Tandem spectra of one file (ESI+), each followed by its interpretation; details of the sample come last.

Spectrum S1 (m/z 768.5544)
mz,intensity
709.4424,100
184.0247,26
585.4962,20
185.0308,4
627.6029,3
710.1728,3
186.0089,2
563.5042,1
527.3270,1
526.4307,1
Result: Tentative composition C41H80NNaO8P+. This scan alone may not settle the call. Some main peaks are unassigned, so the spectrum may be mixed. Elutes at 1189 s.

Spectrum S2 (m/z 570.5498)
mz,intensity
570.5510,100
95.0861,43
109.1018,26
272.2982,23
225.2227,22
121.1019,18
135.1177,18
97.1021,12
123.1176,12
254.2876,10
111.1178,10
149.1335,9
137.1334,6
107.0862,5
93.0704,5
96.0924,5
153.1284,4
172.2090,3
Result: Fragments with one fitting formula: 153.1284 C10H17O+, 149.1335 C11H17+, 137.1334 C10H17+, 135.1177 C10H15+, 123.1176 C9H15+, 121.1019 C9H13+, 111.1178 C8H15+, 109.1018 C8H13+, 107.0862 C8H11+, 97.1021 C7H13+, 95.0861 C7H11+, 93.0704 C7H9+. Elutes at 1202 s.

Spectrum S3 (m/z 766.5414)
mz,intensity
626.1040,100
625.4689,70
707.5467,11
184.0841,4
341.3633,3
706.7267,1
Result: Tentative composition C43H77NO8P+. Some main peaks are unassigned, so the spectrum may be mixed. Elutes at 1203 s.

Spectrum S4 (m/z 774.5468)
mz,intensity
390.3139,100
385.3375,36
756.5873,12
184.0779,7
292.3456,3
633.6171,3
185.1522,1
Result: Tentative composition C45H77NO7P+. This scan alone may not settle the call. (p = 0.80). Elutes at 1203 s.
Peak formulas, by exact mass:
  385.3375 = C26H43NO+•
  390.3139 = C25H42O3+•

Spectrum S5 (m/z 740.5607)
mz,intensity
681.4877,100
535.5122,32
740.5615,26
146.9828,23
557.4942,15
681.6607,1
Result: Tentatively the lipid PC O-32:1 (C40H80NO7P, [M+Na]+). (p = 0.55). Elutes at 1212 s.
Peak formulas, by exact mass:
  146.9828 = C2H5NaO4P+
  535.5122 = C35H67O3+
  557.4942 = C35H66NaO3+
  681.4877 = C37H71NaO7P+ (C3H9N lost)
  740.5615 = C40H80NNaO7P+ (precursor)

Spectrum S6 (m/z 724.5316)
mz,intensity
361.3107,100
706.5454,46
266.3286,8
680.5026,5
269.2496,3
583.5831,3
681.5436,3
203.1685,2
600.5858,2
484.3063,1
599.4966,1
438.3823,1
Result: Tentative composition C41H75NO7P+. This scan alone may not settle the call. Elutes at 1217 s.

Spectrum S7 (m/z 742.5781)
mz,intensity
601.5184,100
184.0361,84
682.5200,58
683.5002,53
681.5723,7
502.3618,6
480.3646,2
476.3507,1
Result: Tentative composition C42H81NO7P+. This scan alone may not settle the call. Elutes at 1217 s.

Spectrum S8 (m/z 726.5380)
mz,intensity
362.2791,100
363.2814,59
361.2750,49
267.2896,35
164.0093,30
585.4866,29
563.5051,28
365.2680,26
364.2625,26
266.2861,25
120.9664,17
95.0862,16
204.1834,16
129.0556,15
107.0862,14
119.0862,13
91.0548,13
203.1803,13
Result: Tentative composition C41H75NO7P+. What was isolated is the M+2 isotope of that ion. Elutes at 1221 s.

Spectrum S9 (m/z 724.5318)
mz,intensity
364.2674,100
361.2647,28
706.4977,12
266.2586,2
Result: Tentative composition C41H75NO7P+. Elutes at 1226 s.

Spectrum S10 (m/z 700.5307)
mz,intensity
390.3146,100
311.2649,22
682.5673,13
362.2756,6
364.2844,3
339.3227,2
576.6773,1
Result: Tentative composition C39H75NO7P+. Likely class: Glycerophospholipids. (p = 0.80). Elutes at 1228 s.
Peak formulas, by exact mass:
  390.3146 = C21H45NO3P+

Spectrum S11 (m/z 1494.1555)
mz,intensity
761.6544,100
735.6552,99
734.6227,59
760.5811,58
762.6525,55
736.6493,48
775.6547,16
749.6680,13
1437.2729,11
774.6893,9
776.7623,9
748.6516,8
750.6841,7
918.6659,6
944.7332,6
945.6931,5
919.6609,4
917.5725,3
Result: Tentative composition C80H164N2NaO16P2+. Another ion of the same compound would help confirm this. Some main peaks are unassigned, so the spectrum may be mixed. Elutes at 1230 s.

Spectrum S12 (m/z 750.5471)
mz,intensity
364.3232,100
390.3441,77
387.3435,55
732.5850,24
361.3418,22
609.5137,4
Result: Probably PE 38:4, C43H78NO8P, as [M+H-H2O]+. This scan alone may not settle the call. (p = 0.72). Elutes at 1233 s.
Peak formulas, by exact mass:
  364.3232 = C23H42NO2+

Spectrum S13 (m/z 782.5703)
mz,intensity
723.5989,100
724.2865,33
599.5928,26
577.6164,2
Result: Tentative composition C42H82NNaO8P+. This scan alone may not settle the call. Elutes at 1233 s.

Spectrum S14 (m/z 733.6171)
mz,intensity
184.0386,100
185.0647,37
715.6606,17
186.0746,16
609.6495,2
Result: Tentative composition C41H84N2O6P+. What was isolated is the M+2 isotope of that ion. (p = 0.81). Elutes at 1235 s.

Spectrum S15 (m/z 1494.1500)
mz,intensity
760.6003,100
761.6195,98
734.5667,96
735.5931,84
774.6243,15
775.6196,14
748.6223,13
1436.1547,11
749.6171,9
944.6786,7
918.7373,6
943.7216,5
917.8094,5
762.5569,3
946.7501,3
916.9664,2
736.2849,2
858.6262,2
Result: Tentative composition C80H164N2NaO16P2+. Another ion of the same compound would help confirm this. Some main peaks are unassigned, so the spectrum may be mixed. Elutes at 1236 s.

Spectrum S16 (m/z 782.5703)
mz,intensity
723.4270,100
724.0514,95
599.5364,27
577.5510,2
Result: The ion is C42H82NNaO8P+. This scan alone may not settle the call. Some main peaks are unassigned, so the spectrum may be mixed. Elutes at 1242 s.

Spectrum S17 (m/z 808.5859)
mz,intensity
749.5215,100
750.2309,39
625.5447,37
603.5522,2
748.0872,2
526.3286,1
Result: Tentative composition C44H84NNaO8P+. This scan alone may not settle the call. Some main peaks are unassigned, so the spectrum may be mixed. Elutes at 1247 s.

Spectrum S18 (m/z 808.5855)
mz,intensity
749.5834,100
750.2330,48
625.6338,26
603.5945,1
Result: Tentative composition C44H84NNaO8P+. This scan alone may not settle the call. Elutes at 1254 s.

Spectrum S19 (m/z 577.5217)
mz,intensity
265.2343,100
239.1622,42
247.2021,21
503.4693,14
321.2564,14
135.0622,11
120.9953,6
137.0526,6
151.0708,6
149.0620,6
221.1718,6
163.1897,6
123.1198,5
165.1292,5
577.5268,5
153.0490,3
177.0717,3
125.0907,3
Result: Tentative composition C37H69O4+. This scan alone may not settle the call. Some main peaks are unassigned, so the spectrum may be mixed. Elutes at 1260 s.

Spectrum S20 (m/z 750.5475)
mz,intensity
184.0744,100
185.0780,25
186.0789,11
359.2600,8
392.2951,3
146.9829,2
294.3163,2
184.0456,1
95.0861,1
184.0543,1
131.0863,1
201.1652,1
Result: Tentative composition C43H77NO7P+. Likely class: Glycerophospholipids. (p = 0.82). Elutes at 1261 s.
Peak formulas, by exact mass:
  184.0744 = C5H15NO4P+
  359.2600 = C23H35O3+

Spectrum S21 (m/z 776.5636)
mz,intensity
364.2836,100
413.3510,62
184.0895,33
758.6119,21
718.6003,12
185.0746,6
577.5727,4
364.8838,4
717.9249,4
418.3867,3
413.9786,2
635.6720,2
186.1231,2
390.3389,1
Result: Tentative composition C45H79NO7P+. Elutes at 1262 s.

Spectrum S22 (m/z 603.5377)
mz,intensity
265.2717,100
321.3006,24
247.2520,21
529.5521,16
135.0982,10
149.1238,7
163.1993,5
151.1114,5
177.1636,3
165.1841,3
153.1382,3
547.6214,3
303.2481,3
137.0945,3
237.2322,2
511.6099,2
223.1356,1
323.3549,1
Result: The ion is C39H71O4+. This scan alone may not settle the call. Some main peaks are unassigned, so the spectrum may be mixed. Elutes at 1269 s.

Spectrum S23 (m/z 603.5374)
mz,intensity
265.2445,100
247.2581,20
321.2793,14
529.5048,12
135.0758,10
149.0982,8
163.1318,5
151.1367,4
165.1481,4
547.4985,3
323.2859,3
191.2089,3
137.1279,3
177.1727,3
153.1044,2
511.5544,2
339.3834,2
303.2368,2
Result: Tentative composition C39H71O4+. This scan alone may not settle the call. Some main peaks are unassigned, so the spectrum may be mixed. Elutes at 1278 s.

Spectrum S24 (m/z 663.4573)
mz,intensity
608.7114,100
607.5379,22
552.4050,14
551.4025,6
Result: The ion is C42H64O4P+. This scan alone may not settle the call. Some main peaks are unassigned, so the spectrum may be mixed. Elutes at 1281 s.

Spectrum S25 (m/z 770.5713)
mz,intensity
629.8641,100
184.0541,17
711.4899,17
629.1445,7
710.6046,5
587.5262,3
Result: Tentative composition C43H81NO8P+. This scan alone may not settle the call. Some main peaks are unassigned, so the spectrum may be mixed. Elutes at 1289 s.

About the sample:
Species: Homo sapiens
MS platform: LTQ Orbitrap Velos
Material: cells
Strain: HEK293T
Treatment: viral protein E plasmid
Time: 48 h
Study: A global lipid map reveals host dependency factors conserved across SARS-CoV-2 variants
